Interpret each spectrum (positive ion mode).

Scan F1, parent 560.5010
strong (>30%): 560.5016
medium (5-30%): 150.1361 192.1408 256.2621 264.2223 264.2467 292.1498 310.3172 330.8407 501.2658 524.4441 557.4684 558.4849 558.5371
The ion is C36H66NO3+. A better scan would help confirm this. Elutes at 828 s.

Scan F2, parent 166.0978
strong (>30%): 166.0980 [C8H12N3O+ (precursor)]
medium (5-30%): 83.0639 124.0872 [C6H10N3+ loss of C2H2O] 125.0714 [C6H9N2O+ loss of C2H3N] 149.1295
weak (<5%): 126.1020
Ion formula probably C8H12N3O+. A better scan would help confirm this. Elutes at 830 s.

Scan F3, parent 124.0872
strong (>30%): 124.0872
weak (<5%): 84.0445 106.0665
The ion is C6H10N3+. A better scan would help confirm this. Elutes at 832 s.

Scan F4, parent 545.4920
strong (>30%): 263.2360 [C18H31O+] 265.2473 527.4831 [C36H63O2+ loss of H2O] 545.4979 [C36H65O3+ (precursor)]
medium (5-30%): 81.0686 [C6H9+] 83.0883 95.0850 [C7H11+] 119.0847 [C9H11+] 137.1335 [C10H17+] 429.3899 479.0631 528.4873 542.4631 543.4626
Ion formula probably C36H65O3+. Elutes at 835 s.

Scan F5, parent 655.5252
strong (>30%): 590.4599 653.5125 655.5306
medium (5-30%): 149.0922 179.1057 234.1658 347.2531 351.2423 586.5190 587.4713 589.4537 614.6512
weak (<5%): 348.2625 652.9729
Ion formula probably C42H71O5+. A better scan would help confirm this. Elutes at 835 s.

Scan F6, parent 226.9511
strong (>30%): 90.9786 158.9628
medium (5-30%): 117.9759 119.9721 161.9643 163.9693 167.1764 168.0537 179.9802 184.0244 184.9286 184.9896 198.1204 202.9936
Likely inorganic or metal-containing ion. Elutes at 840 s.

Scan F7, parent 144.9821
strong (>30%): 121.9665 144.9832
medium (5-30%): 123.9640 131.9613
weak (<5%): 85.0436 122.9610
Ion formula probably C5H2N2NaS+. A better scan would help confirm this. Some main peaks are unassigned, so the spectrum may be mixed. Elutes at 843 s.

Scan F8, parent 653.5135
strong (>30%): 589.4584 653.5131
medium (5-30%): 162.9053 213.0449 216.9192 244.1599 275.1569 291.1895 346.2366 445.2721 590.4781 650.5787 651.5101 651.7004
Ion formula probably C40H70NaO5+. This ion alone may not settle the call. Elutes at 844 s.

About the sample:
Sample origin: Mus musculus
Acquired on: maXis
Preparation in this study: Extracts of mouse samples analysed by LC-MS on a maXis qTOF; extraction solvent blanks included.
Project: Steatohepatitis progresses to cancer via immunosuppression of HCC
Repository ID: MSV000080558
